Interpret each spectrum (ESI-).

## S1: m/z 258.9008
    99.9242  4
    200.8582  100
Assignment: Likely inorganic or metal-containing ion. This scan alone may not settle the call. Confidence 0.78. tR 9.3 min. Collision energy 21.5.

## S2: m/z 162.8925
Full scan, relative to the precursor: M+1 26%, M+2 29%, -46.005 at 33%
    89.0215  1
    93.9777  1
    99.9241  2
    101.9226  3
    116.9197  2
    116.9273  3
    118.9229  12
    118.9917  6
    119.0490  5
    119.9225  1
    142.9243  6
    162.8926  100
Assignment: Likely inorganic or metal-containing ion. This scan alone may not settle the call. Confidence 0.78. tR 9.3 min. Collision energy 21.5.

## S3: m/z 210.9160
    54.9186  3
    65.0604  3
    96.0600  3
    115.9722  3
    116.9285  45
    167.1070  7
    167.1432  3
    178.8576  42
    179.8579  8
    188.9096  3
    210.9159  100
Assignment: Likely inorganic or metal-containing ion. Confidence 0.80. tR 9.3 min. Collision energy 21.5.

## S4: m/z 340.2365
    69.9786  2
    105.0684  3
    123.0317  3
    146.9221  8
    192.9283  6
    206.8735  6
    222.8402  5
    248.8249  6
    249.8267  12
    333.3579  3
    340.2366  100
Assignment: The ion is C23H31O2-. What was isolated is the M+1 isotope of that ion. tR 9.3 min. Collision energy 21.5.

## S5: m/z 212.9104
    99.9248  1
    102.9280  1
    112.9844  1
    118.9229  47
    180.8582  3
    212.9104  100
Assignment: Likely inorganic or metal-containing ion. Confidence 0.80. tR 9.3 min. Collision energy 21.5.

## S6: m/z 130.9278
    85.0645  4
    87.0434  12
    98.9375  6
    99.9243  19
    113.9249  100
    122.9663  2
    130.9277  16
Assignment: Likely inorganic or metal-containing ion. Confidence 0.80. tR 9.3 min. Collision energy 21.5.

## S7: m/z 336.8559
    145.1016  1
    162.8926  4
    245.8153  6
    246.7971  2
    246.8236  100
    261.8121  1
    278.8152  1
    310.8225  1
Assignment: Likely inorganic or metal-containing ion. This scan alone may not settle the call. Confidence 0.78. tR 9.3 min. Collision energy 21.5.

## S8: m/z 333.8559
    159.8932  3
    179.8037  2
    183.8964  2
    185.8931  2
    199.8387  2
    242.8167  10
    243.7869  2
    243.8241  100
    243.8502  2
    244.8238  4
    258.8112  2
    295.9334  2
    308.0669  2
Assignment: Likely inorganic or metal-containing ion. This scan alone may not settle the call. Confidence 0.78. tR 9.3 min. Collision energy 21.5.

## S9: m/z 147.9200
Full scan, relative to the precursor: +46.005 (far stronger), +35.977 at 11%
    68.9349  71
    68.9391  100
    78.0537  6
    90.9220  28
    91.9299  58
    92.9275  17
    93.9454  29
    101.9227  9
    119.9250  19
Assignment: Likely inorganic or metal-containing ion. Confidence 0.80. tR 9.3 min. Collision energy 21.5.

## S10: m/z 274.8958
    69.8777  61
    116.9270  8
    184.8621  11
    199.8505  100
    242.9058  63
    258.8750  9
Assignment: Likely inorganic or metal-containing ion. Confidence 0.80. tR 9.3 min. Collision energy 21.5.

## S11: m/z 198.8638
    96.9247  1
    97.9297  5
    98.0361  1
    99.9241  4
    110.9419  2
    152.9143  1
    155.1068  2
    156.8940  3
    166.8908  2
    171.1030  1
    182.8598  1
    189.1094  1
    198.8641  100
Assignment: Likely inorganic or metal-containing ion. Confidence 0.80. tR 9.3 min. Collision energy 21.5.

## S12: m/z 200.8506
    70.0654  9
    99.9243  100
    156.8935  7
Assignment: Likely inorganic or metal-containing ion. This scan alone may not settle the call. Confidence 0.78. The spectrum may be mixed. tR 9.3 min. Collision energy 21.5.

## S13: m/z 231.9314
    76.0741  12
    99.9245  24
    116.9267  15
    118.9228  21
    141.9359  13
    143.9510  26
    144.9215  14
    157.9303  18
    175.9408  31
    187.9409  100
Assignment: Likely inorganic or metal-containing ion. Confidence 0.80. The spectrum may be mixed. tR 9.3 min. Collision energy 21.5.

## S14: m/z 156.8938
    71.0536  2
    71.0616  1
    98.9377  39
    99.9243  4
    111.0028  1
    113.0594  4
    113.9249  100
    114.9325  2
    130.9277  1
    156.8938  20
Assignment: Likely inorganic or metal-containing ion. Confidence 0.80. The spectrum may be mixed. tR 9.3 min. Collision energy 21.5.

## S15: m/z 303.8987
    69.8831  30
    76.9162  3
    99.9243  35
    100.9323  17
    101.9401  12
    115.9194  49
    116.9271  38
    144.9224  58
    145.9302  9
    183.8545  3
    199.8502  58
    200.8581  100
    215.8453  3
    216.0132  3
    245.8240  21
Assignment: Likely inorganic or metal-containing ion. Confidence 0.80. tR 9.3 min. Collision energy 21.5.

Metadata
Organism or sample type: Solanum lycopersicum
Acquired on: Thermo Q Exactive Plus Orbitrap
Preparation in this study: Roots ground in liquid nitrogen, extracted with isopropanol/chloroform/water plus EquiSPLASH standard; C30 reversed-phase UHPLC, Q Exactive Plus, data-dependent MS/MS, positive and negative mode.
Strain: Moneymaker
Treatment: control (no waterlogging)
Extract: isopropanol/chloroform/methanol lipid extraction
Method: C30 reversed phase, negative mode
Material: roots
Project: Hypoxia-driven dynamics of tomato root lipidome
